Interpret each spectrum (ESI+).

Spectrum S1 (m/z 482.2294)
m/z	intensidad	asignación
81.070	97	C6H9+
91.891	82
95.086	104	C7H11+
100.076	71	C5H10NO+
109.101	70	C8H13+
110.071	105	C5H8N3+
121.101	79	C9H13+
124.076	98	C7H10NO+
126.022	105
131.086	77	C10H11+
135.068	89
145.101	85	C11H13+
152.071	96	C8H10NO2+
156.077	201	C6H10N3O2+
159.117	83	C12H15+
180.102	114	C10H14NO2+
208.065	69
271.145	105	C16H19N2O2+
290.213	97	C18H28NO2+
299.140	137	C17H19N2O3+
316.191	69	C19H26NO3+
330.158	260	C18H22N2O4+•
331.165	235	C18H23N2O4+
334.203	96	C19H28NO4+
358.153	563	C19H22N2O5+•
359.161	999	C19H23N2O5+
360.163	138
482.229	75	precursor
Which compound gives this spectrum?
Ion C26H32N3O6+, likely [M+H]+ of C26H31N3O6; structure open. A better scan would help confirm this. (p = 0.70). It comes off at 208 s.

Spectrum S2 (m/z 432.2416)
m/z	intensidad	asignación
55.055	177	C4H7+
67.055	201	C5H7+
69.070	358	C5H9+
81.070	343	C6H9+
93.070	187	C7H9+
95.049	168	C6H7O+
95.086	235	C7H11+
107.086	190	C8H11+
109.101	279	C8H13+
121.101	188	C9H13+
135.117	178	C10H15+
139.112	400	C9H15O+
146.027	325	C5H8NO2S+
147.117	186	C11H15+
163.112	195	C11H15O+
193.122	186	C12H17O2+
216.105	194	C10H18NO2S+
223.133	196	C13H19O3+
228.048	338	C13H10NOS+
232.101	177	C10H18NO3S+
240.106	309	C12H18NO2S+
258.116	169	C12H20NO3S+
293.212	999	C18H29O3+
294.215	185
304.121	208	C13H22NO5S+
311.222	186	C18H31O4+
414.231	224	C21H36NO5S+ (H2O lost)
432.242	358	precursor
Which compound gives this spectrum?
Ion formula probably C21H38NO6S+. A better scan would help confirm this. (p = 0.72). It comes off at 208 s.

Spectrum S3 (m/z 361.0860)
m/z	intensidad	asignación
105.034	76	C7H5O+
107.086	80	C8H11+
121.101	44	C9H13+
143.086	55	C11H11+
163.076	147	C10H11O2+
185.133	72	C14H17+
213.128	101	C15H17O+
228.048	999	C13H10NOS+
229.052	138
256.043	53	C14H10NO2S+
274.054	249	C14H12NO3S+ (C3H5NO2 lost)
275.057	45
291.196	52
361.086	65	precursor
What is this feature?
Ion formula probably C17H17N2O5S+. (p = 0.54). It comes off at 209 s.

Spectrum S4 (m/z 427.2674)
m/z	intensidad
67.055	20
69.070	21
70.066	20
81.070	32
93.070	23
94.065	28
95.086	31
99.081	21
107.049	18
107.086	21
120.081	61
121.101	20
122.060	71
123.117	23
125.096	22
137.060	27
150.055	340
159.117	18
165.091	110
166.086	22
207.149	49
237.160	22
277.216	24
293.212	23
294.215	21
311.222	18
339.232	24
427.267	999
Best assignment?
Small ions: 159.117 C12H15+, 137.060 C8H9O2+, 125.096 C8H13O+, 123.117 C9H15+, 122.060 C7H8NO+, 121.101 C9H13+, 120.081 C8H10N+, 107.086 C8H11+, 107.049 C7H7O+, 99.081 C6H11O+, 95.086 C7H11+, 94.065 C6H8N+, 93.070 C7H9+, 81.070 C6H9+, 70.066 C4H8N+, 69.070 C5H9+, 67.055 C5H7+. Often a marker: 120.081 (phenylalanine immonium); isomers are possible. Formula: undetermined. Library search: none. It comes off at 209 s.

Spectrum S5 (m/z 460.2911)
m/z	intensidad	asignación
69.070	55	C5H9+
81.070	99	C6H9+
84.045	442	C4H6NO+
86.097	344	C5H12N+
87.100	115
93.070	79	C7H9+
95.086	53	C7H11+
102.055	152	C4H8NO2+
119.086	62	C9H11+
120.081	65	C8H10N+
130.050	951	C5H8NO3+
132.102	348	C6H14NO2+
133.101	85	C10H13+
133.106	90
135.081	54	C9H11O+
135.117	73	C10H15+
148.061	999	C5H10NO4+
149.133	64	C11H17+
159.117	52	C12H15+
177.128	69	C12H17O+
178.131	93
228.048	219
233.129	56
274.054	83
277.216	77	C18H29O2+
309.226	125
327.237	104
343.076	86
Identity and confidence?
Ion formula probably C23H42NO8+. (p = 0.51). It comes off at 211 s.

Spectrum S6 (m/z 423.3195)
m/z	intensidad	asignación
67.055	319	C5H7+
71.086	107	C5H11+
79.054	104	C6H7+
81.070	249	C6H9+
83.086	103	C6H11+
93.070	235	C7H9+
95.086	173	C7H11+
99.081	111	C6H11O+
107.086	116	C8H11+
109.101	431	C8H13+
111.081	103	C7H11O+
119.086	139	C9H11+
121.101	138	C9H13+
125.096	128	C8H13O+
133.101	131	C10H13+
149.133	165	C11H17+
155.107	158	C9H15O2+
159.117	220	C12H15+
173.118	267	C9H17O3+
177.128	177	C12H17O+
229.144	999	C12H21O4+
230.147	234
269.175	559	C15H25O4+
270.178	151
277.217	180
351.253	160
371.258	117
423.320	697	precursor
Annotation?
Ion formula probably C22H44N2NaO4+. This ion alone may not settle the call. (p = 0.73). It comes off at 211 s.

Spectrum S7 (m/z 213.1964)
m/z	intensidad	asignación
55.055	82	C4H7+
61.040	183
67.055	88	C5H7+
69.070	117	C5H9+
71.086	39	C5H11+
73.040	920	C2H5N2O+
81.070	196	C6H9+
83.086	214	C6H11+
85.065	52	C5H9O+
88.076	55	C4H10NO+
95.086	200	C7H11+
97.065	72	C6H9O+
97.101	202	C7H13+
100.112	47	C6H14N+
107.086	66	C8H11+
109.101	96	C8H13+
119.086	85
121.101	103	C9H13+ (C3H12N2O lost)
123.081	96
133.102	46
135.117	75	C10H15+ (C2H10N2O lost)
137.096	62
149.133	40	C11H17+ (CH8N2O lost)
161.133	43
170.191	90	C11H24N+ (HNCO lost)
177.128	58
195.138	107
213.196	999	precursor
What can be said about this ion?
Ion C12H25N2O+, likely [M+H]+ of C12H24N2O; structure open. (p = 0.77). It comes off at 212 s.
Candidates for C12H24N2O [M+H]+, with the chance of each: C=CCCCCCCCCCNC(N)=O (in silico) 20%; other 80%

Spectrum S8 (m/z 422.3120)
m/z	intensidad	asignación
67.055	173	C5H7+
81.070	117	C6H9+
83.086	59	C6H11+
93.070	113	C7H9+
95.086	119	C7H11+
99.080	50	C6H11O+
107.086	90	C8H11+
109.101	347	C8H13+
119.086	67	C9H11+
125.096	64	C8H13O+
133.101	68	C10H13+
135.117	58	C10H15+
137.096	67	C9H13O+
147.117	49	C11H15+
149.133	101	C11H17+
155.107	159	C9H15O2+
159.117	53	C12H15+
161.133	48	C12H17+
173.117	209	C9H17O3+
177.128	83	C12H17O+
195.138	60	C12H19O2+
229.144	999	C12H21O4+
230.147	128
269.175	280
270.179	51
277.216	106	C18H29O2+
351.253	85	C21H35O4+ (H9NO3 lost)
371.258	53
Which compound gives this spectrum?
Likely the lipid MG 18:1;O3 (C21H40O7, [M+NH4]+). (p = 0.73). It comes off at 212 s.

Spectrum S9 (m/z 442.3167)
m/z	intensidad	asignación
107.086	42	C8H11+
119.086	48	C9H11+
145.102	44	C11H13+
147.117	46	C11H15+
155.070	61	C8H11O3+
159.117	80	C12H15+
171.117	61	C13H15+
199.148	48	C15H19+
213.164	94	C16H21+
261.149	84
353.248	59	C24H33O2+ (H11NO4 lost)
371.259	999	C24H35O3+ (H9NO3 lost)
372.262	299
389.269	293	C24H37O4+ (2 H2O + NH3 lost)
390.272	82
Annotation?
Tentatively alpha-Phocaecholic acid, CC(CC(O)C(=O)O)C1CCC2C3C(O)CC4CC(O)CCC4(C)C3CC(O)C12C or a related isomer (C24H40O6, [M+NH4]+). (p = 0.51). It comes off at 214 s.
Candidates for C24H40O6 [M+NH4]+, with the chance of each: alpha-Phocaecholic acid, CC(CC(O)C(=O)O)C1CCC2C3C(O)CC4CC(O)CCC4(C)C3CC(O)C12C 30%; CC(CC(O)C(=O)O)C1CC(O)C2C3C(O)CC4CC(O)CCC4(C)C3CCC12C 11%; 1b,3a,7b-Trihydroxy-5b-cholanoic acid, CC12CCC3C(C(O)CC4CC(O)CC(O)C43C)C1CCC2C(O)CCCC(=O)O 8%; CC(CCC(=O)O)C1CCC2C3C(O)CC4CC(O)CCC4(CO)C3CC(O)C12C 4%; CC(CCC(=O)O)C1(O)CCC2C3C(O)CC4CC(O)CCC4(C)C3CC(O)C21C 3%; other 44%

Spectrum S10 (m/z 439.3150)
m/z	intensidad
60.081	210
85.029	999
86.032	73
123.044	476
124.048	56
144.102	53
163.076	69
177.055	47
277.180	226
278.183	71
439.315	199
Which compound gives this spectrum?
Small ions: 144.102 C7H14NO2+, 123.044 C7H7O2+, 85.029 C4H5O2+, 60.081 C3H10N+. Often a marker: 85.029 (the acylcarnitine marker); isomers are possible. Formula: undetermined. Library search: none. It comes off at 214 s.

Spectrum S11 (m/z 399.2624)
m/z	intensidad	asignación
67.055	45	C5H7+
70.065	38	C4H8N+
72.081	297	C4H10N+
73.065	43	C4H9O+
79.055	20	C6H7+
81.070	65	C6H9+
83.086	26	C6H11+
89.107	23	C4H13N2+
93.070	36	C7H9+
95.085	61	C7H11+
98.060	35	C5H8NO+
107.086	31	C8H11+
109.101	29	C8H13+
119.086	30	C9H11+
121.101	29	C9H13+
147.117	22	C11H15+
231.211	32	C17H27+
244.043	37
272.038	36
317.209	74	C18H30NaO3+ (C4H6N2 lost)
348.291	79
365.316	62
366.300	94
381.252	27	C22H34N2NaO2+ (H2O lost)
381.312	24
383.327	102
384.311	35
399.262	999	precursor
Which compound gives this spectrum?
Ion formula probably C22H36N2NaO3+. This ion alone may not settle the call. (p = 0.59). It comes off at 215 s.

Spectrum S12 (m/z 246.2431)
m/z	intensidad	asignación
57.070	10	C4H9+
59.050	6	C3H7O+
67.055	10	C5H7+
69.070	7	C5H9+
70.065	15
71.049	17	C4H7O+
71.086	7	C5H11+
81.070	8	C6H9+
85.065	7	C5H9O+
88.076	69
91.893	6
95.086	11	C7H11+
99.044	7
101.060	14	C5H9O2+
102.092	20
106.086	64
109.065	12
109.101	10	C8H13+
124.087	107
133.101	9
147.117	6
167.945	6
169.086	7
192.970	6
193.122	8
228.233	52	C14H30NO+ (H2O lost)
229.236	11
246.243	999	precursor
What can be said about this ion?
Composition C14H32NO2+; not identified further. Class: Fatty Acyls. (p = 1.00). It comes off at 215 s.

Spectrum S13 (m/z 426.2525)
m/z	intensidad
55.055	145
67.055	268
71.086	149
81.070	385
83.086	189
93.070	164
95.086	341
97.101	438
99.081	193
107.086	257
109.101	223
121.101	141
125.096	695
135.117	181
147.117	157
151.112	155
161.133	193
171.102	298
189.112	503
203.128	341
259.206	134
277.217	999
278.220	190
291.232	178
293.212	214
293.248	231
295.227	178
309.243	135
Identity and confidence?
Small ions: 171.102 C9H15O3+, 161.133 C12H17+, 151.112 C10H15O+, 147.117 C11H15+, 135.117 C10H15+, 125.096 C8H13O+, 121.101 C9H13+, 109.101 C8H13+, 107.086 C8H11+, 99.081 C6H11O+, 97.101 C7H13+, 95.086 C7H11+, 93.070 C7H9+, 83.086 C6H11+, 81.070 C6H9+, 71.086 C5H11+, 67.055 C5H7+, 55.055 C4H7+. Formula: undetermined. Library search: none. It comes off at 216 s.

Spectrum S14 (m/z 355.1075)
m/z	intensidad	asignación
67.055	58	C5H7+
69.070	64	C5H9+
81.070	187	C6H9+
93.070	82	C7H9+
95.086	147	C7H11+
105.070	104	C8H9+
107.086	175	C8H11+
109.101	75	C8H13+
119.086	93	C9H11+
121.101	80	C9H13+
123.117	59	C9H15+
133.101	108	C10H13+
135.117	83	C10H15+
144.081	999	C10H10N+
145.084	100
145.101	90	C11H13+
147.117	90	C11H15+
149.096	65	C10H13O+
159.117	134	C12H15+
161.108	77	C10H13N2+
161.133	87	C12H17+
177.127	72	C12H17O+
213.164	118
241.195	77
259.119	307	C13H15N4O2+ (CH4O3S lost)
305.070	276	C13H13N4O3S+ (CH6O2 lost)
309.160	263
310.164	89
What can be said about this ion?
Ion C14H19N4O5S+, likely [M+H]+ of C14H18N4O5S; structure open. A better scan would help confirm this. (p = 0.90). It comes off at 217 s.

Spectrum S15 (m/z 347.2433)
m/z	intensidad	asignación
67.055	152	C5H7+
81.070	251	C6H9+
83.086	86	C6H11+
93.070	133	C7H9+
95.086	252	C7H11+
107.086	131	C8H11+
109.101	185	C8H13+
119.086	105	C9H11+
121.101	198	C9H13+
131.086	85	C10H11+
133.101	162	C10H13+
135.117	109	C10H15+
145.102	106	C11H13+
147.117	101	C11H15+
149.096	105	C10H13O+
153.091	129	C9H13O2+
159.117	96	C12H15+
167.107	118	C10H15O2+
173.133	78	C13H17+
239.180	87
247.206	82	C17H27O+
257.190	125	C18H25O+ (H10O5 lost)
265.217	95	C17H29O2+ (CH6O4 lost)
275.201	791	C18H27O2+ (H8O4 lost)
276.204	140
293.211	999	C18H29O3+ (3 H2O lost)
294.215	225
311.222	110	C18H31O4+ (2 H2O lost)
What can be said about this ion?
Ion C18H35O6+, likely [M+H]+ of C18H34O6; structure open. Class: Fatty Acyls. (p = 1.00). It comes off at 217 s.
Candidates for C18H34O6 [M+H]+, with the chance of each: Phloionic acid, O=C(O)CCCCCCCC(O)C(O)CCCCCCCC(=O)O 30%; other 70%

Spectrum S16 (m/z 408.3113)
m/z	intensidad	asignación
81.070	97	C6H9+
93.070	43	C7H9+
95.086	76	C7H11+
105.070	64	C8H9+
107.086	88	C8H11+
109.101	57	C8H13+
119.086	59	C9H11+
121.101	64	C9H13+
131.086	49	C10H11+
133.101	76	C10H13+
135.117	52	C10H15+
145.101	70	C11H13+
147.117	43	C11H15+
159.117	76	C12H15+
161.133	52	C12H17+
199.148	60	C15H19+
213.164	100	C16H21+
227.179	51
245.154	43
275.201	46	C18H27O2+
293.212	52	C18H29O3+
313.217	62	C21H29O2+ (C3H13NO2 lost)
319.243	44	C24H31+ (H11NO4 lost)
337.253	63	C24H33O+ (H9NO3 lost)
355.264	999	C24H35O2+ (2 H2O + NH3 lost)
356.267	274
373.274	269	C24H37O3+ (H2O + NH3 lost)
374.278	82
Identity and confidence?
Tentatively 7alpha-hydroxy-3-oxo-5beta-cholan-24-oate, CC(CCC(=O)O)C1CCC2C3C(O)CC4CC(=O)CCC4(C)C3CCC12C or a related isomer (C24H38O4, [M+NH4]+). Class: Steroids and steroid derivatives. (p = 0.68). It comes off at 218 s.
Candidates for C24H38O4 [M+NH4]+, with the chance of each: Apocholic acid, CC(CCC(=O)O)C1CCC2=C3CCC4CC(O)CCC4(C)C3CC(O)C21C 30%; 7alpha-hydroxy-3-oxo-5beta-cholan-24-oate, CC(CCC(=O)O)C1CCC2C3C(O)CC4CC(=O)CCC4(C)C3CCC12C 12%; other 58%

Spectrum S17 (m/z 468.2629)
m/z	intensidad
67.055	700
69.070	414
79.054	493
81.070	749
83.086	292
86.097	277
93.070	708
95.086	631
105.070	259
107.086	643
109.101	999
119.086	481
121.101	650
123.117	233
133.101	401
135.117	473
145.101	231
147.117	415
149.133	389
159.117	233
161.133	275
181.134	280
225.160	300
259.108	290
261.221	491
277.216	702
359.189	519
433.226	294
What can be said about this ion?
Mass differences fit H2O + NH3 to 433.226. Small ions: 161.133 C12H17+, 159.117 C12H15+, 149.133 C11H17+, 147.117 C11H15+, 145.101 C11H13+, 135.117 C10H15+, 133.101 C10H13+, 123.117 C9H15+, 121.101 C9H13+, 119.086 C9H11+, 109.101 C8H13+, 107.086 C8H11+, 105.070 C8H9+, 95.086 C7H11+, 93.070 C7H9+, 86.097 C5H12N+, 83.086 C6H11+, 81.070 C6H9+, 79.054 C6H7+, 69.070 C5H9+, 67.055 C5H7+. Often a marker: 86.097 (leucine or isoleucine immonium); isomers are possible. Candidate ion formulas, none certain: C21H42NO8S+ (96% of fragment height). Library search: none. It comes off at 218 s.

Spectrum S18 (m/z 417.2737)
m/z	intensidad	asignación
67.055	92	C5H7+
69.070	91	C5H9+
70.066	97	C4H8N+
71.086	101	C5H11+
81.070	120	C6H9+
86.097	362	C5H12N+
93.070	113	C7H9+
95.086	125	C7H11+
96.081	66	C6H10N+
107.086	99	C8H11+
109.101	161	C8H13+
113.071	81	C5H9N2O+
119.085	68	C9H11+
121.101	92	C9H13+
124.112	62	C8H14N+
126.128	66	C8H16N+
129.055	67	C6H9O3+
132.012	141
169.134	74	C9H17N2O+
175.112	68	C12H15O+
181.134	506	C10H17N2O+
209.129	69	C11H17N2O2+
225.160	460	C12H21N2O2+
253.155	155	C13H21N2O3+
279.171	77	C15H23N2O3+
302.142	348
303.146	149
417.273	999	precursor
What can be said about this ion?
Ion formula probably C22H38N2NaO4+. This ion alone may not settle the call. (p = 0.62). It comes off at 219 s.

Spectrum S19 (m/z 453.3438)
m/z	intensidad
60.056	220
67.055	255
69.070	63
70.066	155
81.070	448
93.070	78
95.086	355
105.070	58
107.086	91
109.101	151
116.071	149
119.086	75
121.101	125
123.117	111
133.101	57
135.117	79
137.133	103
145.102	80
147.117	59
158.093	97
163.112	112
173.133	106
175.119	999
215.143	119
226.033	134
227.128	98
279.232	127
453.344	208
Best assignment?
Candidate ion formulas, none certain: C24H45N4O4+ (96% of fragment height). The first would be C24H44N4O4 as [M+H]+. Under C24H45N4O4+: fragments: 279.232 C18H31O2+, 227.128 C12H19O4+, 215.143 C15H19O+, 175.119 C6H15N4O2+, 173.133 C13H17+, 163.112 C11H15O+, 158.093 C6H12N3O2+, 147.117 C11H15+, 145.102 C11H13+, 137.133 C10H17+, 135.117 C10H15+, 133.101 C10H13+, 123.117 C9H15+, 121.101 C9H13+, 119.086 C9H11+, 116.071 C5H10NO2+, 109.101 C8H13+, 107.086 C8H11+, 105.070 C8H9+, 95.086 C7H11+, 93.070 C7H9+, 81.070 C6H9+, 70.066 C4H8N+, 69.070 C5H9+, 67.055 C5H7+. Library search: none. It comes off at 220 s.

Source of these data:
Organism: Mus musculus
MS platform: Q Exactive
Material: feces
Method: C18 positive mode DDA Q Exactive
Dataset: Maternal Infant Mouse Antibiotics
Keywords: antibiotics, milk
